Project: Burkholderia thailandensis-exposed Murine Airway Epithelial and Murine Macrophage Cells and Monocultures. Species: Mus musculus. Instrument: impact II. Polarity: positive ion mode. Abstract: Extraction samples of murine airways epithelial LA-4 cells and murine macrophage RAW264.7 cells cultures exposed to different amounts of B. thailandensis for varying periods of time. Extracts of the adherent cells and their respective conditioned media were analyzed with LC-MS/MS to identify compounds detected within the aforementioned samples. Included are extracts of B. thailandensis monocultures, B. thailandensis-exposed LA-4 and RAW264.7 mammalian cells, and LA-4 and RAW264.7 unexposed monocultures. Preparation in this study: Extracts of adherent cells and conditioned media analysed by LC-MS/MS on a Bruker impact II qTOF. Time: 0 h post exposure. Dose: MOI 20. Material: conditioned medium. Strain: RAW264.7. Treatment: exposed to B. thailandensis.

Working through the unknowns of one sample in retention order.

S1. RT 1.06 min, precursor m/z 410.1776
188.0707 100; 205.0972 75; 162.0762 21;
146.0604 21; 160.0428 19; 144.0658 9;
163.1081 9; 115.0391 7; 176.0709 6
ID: Fragments with one fitting formula: 144.0658 C6H10NO3+, 115.0391 C5H7O3+. No formula scored well. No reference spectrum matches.

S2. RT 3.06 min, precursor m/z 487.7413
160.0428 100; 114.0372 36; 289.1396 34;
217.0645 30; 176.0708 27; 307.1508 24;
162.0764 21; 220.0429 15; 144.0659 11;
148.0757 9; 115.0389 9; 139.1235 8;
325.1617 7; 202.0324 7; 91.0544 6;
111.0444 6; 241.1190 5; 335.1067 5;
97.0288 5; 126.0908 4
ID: Fragments with one fitting formula: 144.0659 C6H10NO3+, 139.1235 C8H15N2+, 111.0444 C6H7O2+, 91.0544 C7H7+. No formula scored well. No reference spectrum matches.

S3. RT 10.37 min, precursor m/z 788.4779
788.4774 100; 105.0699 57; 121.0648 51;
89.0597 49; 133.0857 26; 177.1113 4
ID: Fragments with one fitting formula: 133.0857 C6H13O3+, 121.0648 C8H9O+, 105.0699 C8H9+, 89.0597 C4H9O2+. Often a marker: 133.0857 (polyethylene glycol unit), 89.0597 (polyethylene glycol unit); isomers are possible. No formula scored well. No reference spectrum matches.

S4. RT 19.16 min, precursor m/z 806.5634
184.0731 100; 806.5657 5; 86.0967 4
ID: Likely formula C46H80NO8P ([M+H]+, ion C46H81NO8P+). Estimated probability 0.88.
Peak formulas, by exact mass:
86.0967 = C5H12N+
184.0731 = C5H15NO4P+
806.5657 = precursor

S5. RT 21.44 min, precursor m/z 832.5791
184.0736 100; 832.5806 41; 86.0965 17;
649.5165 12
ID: Best ion formula, uncertain: C46H84NNaO8P+. Another ion of the same compound would help confirm this. Estimated probability 0.67.
Peak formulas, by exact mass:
86.0965 = C5H12N+
832.5806 = precursor
